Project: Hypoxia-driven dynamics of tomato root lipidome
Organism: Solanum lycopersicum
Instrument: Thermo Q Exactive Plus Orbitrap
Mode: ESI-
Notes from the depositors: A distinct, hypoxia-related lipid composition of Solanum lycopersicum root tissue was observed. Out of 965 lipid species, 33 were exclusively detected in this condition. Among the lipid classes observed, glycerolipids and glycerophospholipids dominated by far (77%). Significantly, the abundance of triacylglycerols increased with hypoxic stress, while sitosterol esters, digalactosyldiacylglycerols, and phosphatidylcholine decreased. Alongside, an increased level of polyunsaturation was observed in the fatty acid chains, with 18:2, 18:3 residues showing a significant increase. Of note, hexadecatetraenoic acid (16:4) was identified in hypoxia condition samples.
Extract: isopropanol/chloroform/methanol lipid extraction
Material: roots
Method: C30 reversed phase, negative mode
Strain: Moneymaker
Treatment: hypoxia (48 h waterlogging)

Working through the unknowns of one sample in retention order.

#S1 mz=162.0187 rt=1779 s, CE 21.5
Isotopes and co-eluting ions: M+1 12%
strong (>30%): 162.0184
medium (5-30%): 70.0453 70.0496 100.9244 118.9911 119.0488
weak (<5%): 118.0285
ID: Likely inorganic or metal-containing ion. A better scan would help confirm this.

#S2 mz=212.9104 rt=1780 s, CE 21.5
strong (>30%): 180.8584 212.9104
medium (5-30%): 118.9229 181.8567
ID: Likely inorganic or metal-containing ion. The spectrum may be mixed.

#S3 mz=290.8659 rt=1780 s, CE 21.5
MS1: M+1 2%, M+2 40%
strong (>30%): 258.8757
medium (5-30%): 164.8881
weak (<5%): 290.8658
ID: Likely inorganic or metal-containing ion. A better scan would help confirm this.

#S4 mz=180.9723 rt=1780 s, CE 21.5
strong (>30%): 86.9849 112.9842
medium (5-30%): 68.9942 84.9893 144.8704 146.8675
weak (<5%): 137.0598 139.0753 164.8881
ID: Likely inorganic or metal-containing ion. The spectrum may be mixed.

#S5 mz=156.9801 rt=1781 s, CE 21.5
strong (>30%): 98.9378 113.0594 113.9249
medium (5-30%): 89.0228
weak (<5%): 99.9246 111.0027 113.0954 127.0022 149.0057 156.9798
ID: Likely inorganic or metal-containing ion. The spectrum may be mixed.

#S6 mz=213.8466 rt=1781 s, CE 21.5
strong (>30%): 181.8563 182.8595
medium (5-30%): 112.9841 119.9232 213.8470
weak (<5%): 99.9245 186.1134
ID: Likely inorganic or metal-containing ion. The spectrum may be mixed.

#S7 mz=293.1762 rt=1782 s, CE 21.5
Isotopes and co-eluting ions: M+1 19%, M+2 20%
strong (>30%): 221.1543 [C14H21O2-] 236.1051 [C13H16O4-•] 260.8778 293.1764 [C17H25O4- precursor]
medium (5-30%): 71.0122 112.9842 166.8900 220.1461 [C14H20O2-•]
weak (<5%): 236.1293
ID: Likely formula C17H26O4 ([M-H]-, ion C17H25O4-). A better scan would help confirm this.

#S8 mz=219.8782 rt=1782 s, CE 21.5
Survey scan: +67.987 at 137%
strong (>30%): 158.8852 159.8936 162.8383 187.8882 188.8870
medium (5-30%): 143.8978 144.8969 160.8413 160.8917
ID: Likely inorganic or metal-containing ion.

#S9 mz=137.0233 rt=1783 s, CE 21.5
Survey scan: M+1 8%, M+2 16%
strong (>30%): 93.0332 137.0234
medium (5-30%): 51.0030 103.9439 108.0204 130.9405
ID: Precursor loses CO2 to 93.0332. No confident formula. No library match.

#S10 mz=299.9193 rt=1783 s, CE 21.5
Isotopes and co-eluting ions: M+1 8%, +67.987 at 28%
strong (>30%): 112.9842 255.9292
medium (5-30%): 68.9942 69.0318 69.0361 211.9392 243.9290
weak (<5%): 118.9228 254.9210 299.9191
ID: Likely inorganic or metal-containing ion.

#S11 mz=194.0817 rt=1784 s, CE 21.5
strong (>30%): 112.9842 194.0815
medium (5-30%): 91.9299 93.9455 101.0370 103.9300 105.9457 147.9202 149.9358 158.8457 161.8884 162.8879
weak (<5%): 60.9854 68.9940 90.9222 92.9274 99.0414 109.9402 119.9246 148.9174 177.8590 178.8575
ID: Likely inorganic or metal-containing ion. A better scan would help confirm this. The spectrum may be mixed.

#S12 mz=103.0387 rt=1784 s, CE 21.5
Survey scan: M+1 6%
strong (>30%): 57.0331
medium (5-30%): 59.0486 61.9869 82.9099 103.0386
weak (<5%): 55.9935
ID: Precursor loses CO2 to 59.0486, CH2O2 to 57.0331. No confident formula. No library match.

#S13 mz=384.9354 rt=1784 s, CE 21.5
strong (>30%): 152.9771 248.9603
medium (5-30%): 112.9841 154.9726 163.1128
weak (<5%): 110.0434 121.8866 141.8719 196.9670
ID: Likely inorganic or metal-containing ion. The spectrum may be mixed.

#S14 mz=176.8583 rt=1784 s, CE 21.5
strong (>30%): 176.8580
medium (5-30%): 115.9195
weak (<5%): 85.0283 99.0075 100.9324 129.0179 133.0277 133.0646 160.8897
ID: Likely inorganic or metal-containing ion. A better scan would help confirm this.

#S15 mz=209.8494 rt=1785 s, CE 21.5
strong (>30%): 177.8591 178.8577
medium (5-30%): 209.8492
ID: Likely inorganic or metal-containing ion.
